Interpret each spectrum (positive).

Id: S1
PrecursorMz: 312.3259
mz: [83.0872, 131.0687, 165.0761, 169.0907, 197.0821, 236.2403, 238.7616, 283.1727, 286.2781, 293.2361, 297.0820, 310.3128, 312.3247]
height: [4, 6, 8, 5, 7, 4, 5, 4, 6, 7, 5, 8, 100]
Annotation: Best ion formula, uncertain: C20H42NO+. A better scan would help confirm this. Elutes at 8.8 min.

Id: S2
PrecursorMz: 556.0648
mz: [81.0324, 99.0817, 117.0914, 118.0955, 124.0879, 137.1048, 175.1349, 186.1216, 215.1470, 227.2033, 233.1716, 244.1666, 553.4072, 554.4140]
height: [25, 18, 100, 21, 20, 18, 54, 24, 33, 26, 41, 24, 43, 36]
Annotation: Low-mass fragments fit 117.0914 C6H13O2+. Elutes at 8.8 min.

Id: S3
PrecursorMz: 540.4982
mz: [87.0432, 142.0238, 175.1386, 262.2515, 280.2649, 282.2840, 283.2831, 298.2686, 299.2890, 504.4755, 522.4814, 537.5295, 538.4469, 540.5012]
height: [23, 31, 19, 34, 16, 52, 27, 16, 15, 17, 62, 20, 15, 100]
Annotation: Ion formula C33H66NO4+; adduct and structure open. Elutes at 8.8 min.

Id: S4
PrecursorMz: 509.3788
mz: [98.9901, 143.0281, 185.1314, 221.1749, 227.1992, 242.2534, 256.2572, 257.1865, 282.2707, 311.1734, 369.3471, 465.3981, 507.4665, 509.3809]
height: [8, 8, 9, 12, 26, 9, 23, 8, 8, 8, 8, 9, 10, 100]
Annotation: Best ion formula, uncertain: C28H54NaO6+. Another ion of the same compound would help confirm this. Elutes at 8.8 min.

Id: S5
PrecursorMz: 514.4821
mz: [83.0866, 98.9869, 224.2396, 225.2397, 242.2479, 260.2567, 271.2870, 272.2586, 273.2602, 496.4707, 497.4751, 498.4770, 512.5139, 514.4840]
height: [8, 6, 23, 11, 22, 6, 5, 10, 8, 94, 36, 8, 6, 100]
ann: [null, null, null, null, "C15H32NO+", "C15H34NO2+", null, "C16H34NO2+", null, "C31H62NO3+ (loss of H2O)", null, null, null, "C31H64NO4+ (precursor)"]
Annotation: Ion C31H64NO4+, likely [M+H]+ of C31H63NO4; structure open. A better scan would help confirm this. Confidence 0.91. Elutes at 8.9 min.

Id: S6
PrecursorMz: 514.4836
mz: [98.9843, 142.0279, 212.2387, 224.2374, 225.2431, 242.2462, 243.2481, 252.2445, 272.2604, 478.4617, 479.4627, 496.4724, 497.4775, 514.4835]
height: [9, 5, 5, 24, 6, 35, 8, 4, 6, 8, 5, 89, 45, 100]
ann: [null, null, null, "C15H30N+", null, "C15H32NO+", null, null, null, "C31H60NO2+ (loss of 2 H2O)", null, "C31H62NO3+ (loss of H2O)", null, "C31H64NO4+ (precursor)"]
Annotation: Tentatively the lipid Cer 31:0;O3 (C31H63NO4, [M+H]+). Confidence 0.63. Elutes at 8.9 min.

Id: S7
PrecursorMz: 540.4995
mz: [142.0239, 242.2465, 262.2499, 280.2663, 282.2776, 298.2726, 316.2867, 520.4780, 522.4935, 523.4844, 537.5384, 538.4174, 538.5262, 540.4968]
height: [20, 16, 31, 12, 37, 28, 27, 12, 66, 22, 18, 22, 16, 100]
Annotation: Ion formula C33H66NO4+; adduct and structure open. Elutes at 8.9 min.

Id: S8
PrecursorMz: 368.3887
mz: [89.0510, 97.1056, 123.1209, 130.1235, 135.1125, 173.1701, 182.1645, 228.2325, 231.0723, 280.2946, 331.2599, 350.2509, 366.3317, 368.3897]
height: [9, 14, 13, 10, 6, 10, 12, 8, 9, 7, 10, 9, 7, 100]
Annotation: Ion formula C24H50NO+; adduct and structure open. A better scan would help confirm this. Elutes at 8.9 min.

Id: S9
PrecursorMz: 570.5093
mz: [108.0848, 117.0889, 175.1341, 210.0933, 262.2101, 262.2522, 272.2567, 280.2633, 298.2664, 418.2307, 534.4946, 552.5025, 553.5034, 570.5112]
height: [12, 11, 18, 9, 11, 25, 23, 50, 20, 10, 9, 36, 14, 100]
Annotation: Ion formula C34H68NO5+; adduct and structure open. Elutes at 8.9 min.

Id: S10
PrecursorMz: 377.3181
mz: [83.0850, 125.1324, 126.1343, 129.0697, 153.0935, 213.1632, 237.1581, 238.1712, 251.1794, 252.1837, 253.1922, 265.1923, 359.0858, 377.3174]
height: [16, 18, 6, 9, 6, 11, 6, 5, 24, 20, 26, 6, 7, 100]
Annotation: Ion formula C28H41+; adduct and structure open. A better scan would help confirm this. Elutes at 9.0 min.

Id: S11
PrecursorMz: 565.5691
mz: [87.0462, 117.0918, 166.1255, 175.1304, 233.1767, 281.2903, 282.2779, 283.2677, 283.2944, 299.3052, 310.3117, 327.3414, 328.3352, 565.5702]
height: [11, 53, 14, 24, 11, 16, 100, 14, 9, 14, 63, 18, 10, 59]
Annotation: Tentative formulas, best first: C36H73N2O2+ (46% of fragment height). Low-mass fragments fit 117.0918 C6H13O2+. Elutes at 9.0 min.

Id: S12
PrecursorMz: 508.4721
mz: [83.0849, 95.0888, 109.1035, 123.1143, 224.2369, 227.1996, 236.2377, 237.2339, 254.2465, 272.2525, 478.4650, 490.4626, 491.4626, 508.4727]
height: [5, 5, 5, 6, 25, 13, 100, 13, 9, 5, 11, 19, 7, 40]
ann: ["C6H11+", null, null, null, "C15H30N+", "C14H27O2+", "C16H30N+", null, "C16H32NO+", null, null, "C32H60NO2+ (loss of H2O)", null, "C32H62NO3+ (precursor)"]
Annotation: Tentatively the lipid Cer 32:2;O2 (C32H61NO3, [M+H]+). A better scan would help confirm this. Confidence 0.69. Elutes at 9.0 min.

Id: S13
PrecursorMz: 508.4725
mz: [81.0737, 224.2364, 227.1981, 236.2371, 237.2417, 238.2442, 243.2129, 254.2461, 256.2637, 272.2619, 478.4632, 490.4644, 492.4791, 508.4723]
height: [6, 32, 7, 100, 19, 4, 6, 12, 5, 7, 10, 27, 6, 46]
ann: [null, "C15H30N+", null, "C16H30N+", null, null, null, "C16H32NO+", "C16H34NO+", null, "C31H60NO2+ (loss of CH2O)", null, null, "C32H62NO3+ (precursor)"]
Annotation: Tentatively the lipid Cer 32:2;O2 (C32H61NO3, [M+H]+). Confidence 0.61. Elutes at 9.0 min.

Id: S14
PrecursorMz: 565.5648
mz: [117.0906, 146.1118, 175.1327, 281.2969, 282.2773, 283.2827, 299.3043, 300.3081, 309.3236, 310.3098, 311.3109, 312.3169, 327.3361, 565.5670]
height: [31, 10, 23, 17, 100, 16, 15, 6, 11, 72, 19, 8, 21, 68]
ann: ["C6H13O2+", null, null, null, "C18H36NO+", null, "C18H39N2O+", null, null, "C20H40NO+", null, null, "C20H43N2O+", "C36H73N2O2+ (precursor)"]
Annotation: Likely N-[2-(hexadecanoylamino)ethyl]octadecanamide, CCCCCCCCCCCCCCCCCC(=O)NCCNC(=O)CCCCCCCCCCCCCCC or a close isomer (C36H72N2O2, [M+H]+). Class: Fatty Acyls. Confidence 0.77. Elutes at 9.0 min.
Chance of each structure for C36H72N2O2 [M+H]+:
  N-[2-(hexadecanoylamino)ethyl]octadecanamide, CCCCCCCCCCCCCCCCCC(=O)NCCNC(=O)CCCCCCCCCCCCCCC (0.77)
  something else (0.23)

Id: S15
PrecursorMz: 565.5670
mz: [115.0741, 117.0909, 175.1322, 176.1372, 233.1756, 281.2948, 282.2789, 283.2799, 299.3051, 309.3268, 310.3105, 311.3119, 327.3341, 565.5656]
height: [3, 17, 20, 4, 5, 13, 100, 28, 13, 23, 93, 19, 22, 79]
ann: [null, "C6H13O2+", null, null, null, "C18H37N2+", "C18H36NO+", null, "C18H39N2O+", "C20H41N2+", "C20H40NO+", null, null, "C36H73N2O2+ (precursor)"]
Annotation: Likely N-[2-(hexadecanoylamino)ethyl]octadecanamide, CCCCCCCCCCCCCCCCCC(=O)NCCNC(=O)CCCCCCCCCCCCCCC or a close isomer (C36H72N2O2, [M+H]+). Confidence 0.71. Elutes at 9.0 min.
Chance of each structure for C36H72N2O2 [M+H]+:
  N-[2-(hexadecanoylamino)ethyl]octadecanamide, CCCCCCCCCCCCCCCCCC(=O)NCCNC(=O)CCCCCCCCCCCCCCC (0.71)
  something else (0.29)

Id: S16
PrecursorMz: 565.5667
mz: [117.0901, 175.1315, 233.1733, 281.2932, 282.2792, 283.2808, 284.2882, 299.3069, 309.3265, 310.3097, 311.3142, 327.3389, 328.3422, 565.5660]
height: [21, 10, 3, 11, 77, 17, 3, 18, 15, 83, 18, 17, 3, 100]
ann: ["C6H13O2+", null, null, "C18H37N2+", "C18H36NO+", null, null, "C18H39N2O+", "C20H41N2+", "C20H40NO+", null, null, null, "C36H73N2O2+ (precursor)"]
Annotation: Likely N-[2-(hexadecanoylamino)ethyl]octadecanamide, CCCCCCCCCCCCCCCCCC(=O)NCCNC(=O)CCCCCCCCCCCCCCC or a close isomer (C36H72N2O2, [M+H]+). Class: Fatty Acyls. Confidence 0.78. Elutes at 9.0 min.
Chance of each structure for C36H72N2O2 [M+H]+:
  N-[2-(hexadecanoylamino)ethyl]octadecanamide, CCCCCCCCCCCCCCCCCC(=O)NCCNC(=O)CCCCCCCCCCCCCCC (0.78)
  something else (0.22)

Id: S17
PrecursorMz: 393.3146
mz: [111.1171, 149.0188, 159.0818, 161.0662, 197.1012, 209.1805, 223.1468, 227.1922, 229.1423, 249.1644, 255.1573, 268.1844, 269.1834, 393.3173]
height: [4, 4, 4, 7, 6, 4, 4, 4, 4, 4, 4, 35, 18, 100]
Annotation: Low-mass fragments fit 111.1171 C8H15+. Elutes at 9.0 min.

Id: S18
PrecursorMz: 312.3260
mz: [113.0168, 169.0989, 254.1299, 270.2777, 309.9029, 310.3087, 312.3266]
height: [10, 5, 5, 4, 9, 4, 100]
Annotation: Best ion formula, uncertain: C20H42NO+. Elutes at 9.0 min.

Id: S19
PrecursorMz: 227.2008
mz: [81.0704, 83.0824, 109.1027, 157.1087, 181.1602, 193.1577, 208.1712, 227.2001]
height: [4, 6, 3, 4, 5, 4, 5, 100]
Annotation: Best ion formula, uncertain: C14H27O2+. A better scan would help confirm this. Elutes at 9.0 min.

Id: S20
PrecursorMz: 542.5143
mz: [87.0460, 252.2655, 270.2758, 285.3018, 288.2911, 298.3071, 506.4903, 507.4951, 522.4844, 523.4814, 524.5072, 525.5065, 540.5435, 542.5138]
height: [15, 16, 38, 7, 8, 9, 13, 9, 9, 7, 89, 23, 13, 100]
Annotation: Ion formula C33H68NO4+; adduct and structure open. Elutes at 9.1 min.

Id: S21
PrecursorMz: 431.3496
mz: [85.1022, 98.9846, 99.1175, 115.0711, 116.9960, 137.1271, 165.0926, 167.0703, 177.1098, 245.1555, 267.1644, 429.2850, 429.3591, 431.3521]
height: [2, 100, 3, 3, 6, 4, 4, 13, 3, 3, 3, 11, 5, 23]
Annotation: Best ion formula, uncertain: C28H47O3+. A better scan would help confirm this. Much of the strong signal is not assigned to this ion. Elutes at 9.1 min.

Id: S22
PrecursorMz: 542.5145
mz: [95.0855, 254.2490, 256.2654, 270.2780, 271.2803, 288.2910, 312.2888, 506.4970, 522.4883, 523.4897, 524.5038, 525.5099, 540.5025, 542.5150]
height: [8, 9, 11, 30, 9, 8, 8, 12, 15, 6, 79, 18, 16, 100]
ann: ["C7H11+", null, null, "C17H36NO+", null, null, "C19H38NO2+", null, null, null, "C33H66NO3+ (loss of H2O)", null, null, "C33H68NO4+ (precursor)"]
Annotation: Likely the lipid Cer 33:0;O3 (C33H67NO4, [M+H]+). A better scan would help confirm this. Confidence 0.70. Elutes at 9.1 min.

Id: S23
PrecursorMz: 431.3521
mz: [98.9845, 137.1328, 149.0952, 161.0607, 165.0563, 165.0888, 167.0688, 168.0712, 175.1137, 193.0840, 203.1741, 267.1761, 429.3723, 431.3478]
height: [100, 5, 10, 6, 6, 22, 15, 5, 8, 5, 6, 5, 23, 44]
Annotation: Best ion formula, uncertain: C28H47O3+. Much of the strong signal is not assigned to this ion. Elutes at 9.1 min.

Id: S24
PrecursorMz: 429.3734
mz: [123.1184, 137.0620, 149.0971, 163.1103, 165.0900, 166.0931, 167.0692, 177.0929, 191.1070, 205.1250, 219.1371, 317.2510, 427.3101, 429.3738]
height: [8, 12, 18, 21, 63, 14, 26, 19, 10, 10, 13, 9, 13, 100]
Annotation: Ion formula C29H49O2+; adduct and structure open. Elutes at 9.1 min.

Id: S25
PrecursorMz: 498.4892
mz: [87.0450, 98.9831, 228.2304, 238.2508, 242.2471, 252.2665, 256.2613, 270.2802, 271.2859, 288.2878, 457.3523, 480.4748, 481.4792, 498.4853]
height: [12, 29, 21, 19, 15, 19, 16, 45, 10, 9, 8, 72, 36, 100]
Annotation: Ion C31H64NO3+, likely [M+H]+ of C31H63NO3; structure open. Elutes at 9.1 min.

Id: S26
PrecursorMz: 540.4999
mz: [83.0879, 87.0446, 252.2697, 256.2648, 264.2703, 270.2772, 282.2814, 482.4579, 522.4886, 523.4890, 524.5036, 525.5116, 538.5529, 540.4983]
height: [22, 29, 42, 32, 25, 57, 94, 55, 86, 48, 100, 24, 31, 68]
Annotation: Ion formula C33H66NO4+; adduct and structure open. Elutes at 9.1 min.

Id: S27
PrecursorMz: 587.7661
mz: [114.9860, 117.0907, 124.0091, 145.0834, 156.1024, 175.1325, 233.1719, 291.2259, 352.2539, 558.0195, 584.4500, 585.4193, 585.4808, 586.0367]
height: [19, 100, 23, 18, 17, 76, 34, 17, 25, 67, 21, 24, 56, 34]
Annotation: Low-mass fragments fit 156.1024 C8H14NO2+. Elutes at 9.1 min.

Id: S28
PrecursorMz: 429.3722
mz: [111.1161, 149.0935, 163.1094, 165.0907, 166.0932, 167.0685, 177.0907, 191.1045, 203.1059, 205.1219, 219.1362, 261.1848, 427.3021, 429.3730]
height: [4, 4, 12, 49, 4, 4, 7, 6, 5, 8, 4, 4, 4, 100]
ann: ["C8H15+", null, null, "C10H13O2+", null, null, "C11H13O2+", null, "C13H15O2+", "C13H17O2+", "C14H19O2+", "C17H25O2+", null, "C29H49O2+ (precursor)"]
Annotation: Ion formula C29H49O2+; adduct and structure open. A better scan would help confirm this. Confidence 0.97. Elutes at 9.1 min.

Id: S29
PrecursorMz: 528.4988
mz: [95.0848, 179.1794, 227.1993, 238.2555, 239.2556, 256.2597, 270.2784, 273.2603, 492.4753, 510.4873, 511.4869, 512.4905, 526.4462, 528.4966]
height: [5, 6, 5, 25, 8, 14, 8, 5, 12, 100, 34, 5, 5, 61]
ann: ["C7H11+", "C13H23+", "C14H27O2+", null, null, null, "C17H36NO+", null, "C32H62NO2+ (loss of 2 H2O)", "C32H64NO3+ (loss of H2O)", null, null, null, "C32H66NO4+ (precursor)"]
Annotation: Ion C32H66NO4+, likely [M+H]+ of C32H65NO4; structure open. A better scan would help confirm this. Confidence 0.86. Elutes at 9.1 min.

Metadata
Species: Homo sapiens
Acquired on: maXis impact HD
Study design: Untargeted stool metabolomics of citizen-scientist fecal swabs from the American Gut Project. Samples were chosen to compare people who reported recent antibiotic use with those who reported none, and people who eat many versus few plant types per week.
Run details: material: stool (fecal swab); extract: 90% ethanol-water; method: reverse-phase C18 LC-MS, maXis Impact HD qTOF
Project: American Gut Phase 1 - Metabolomics
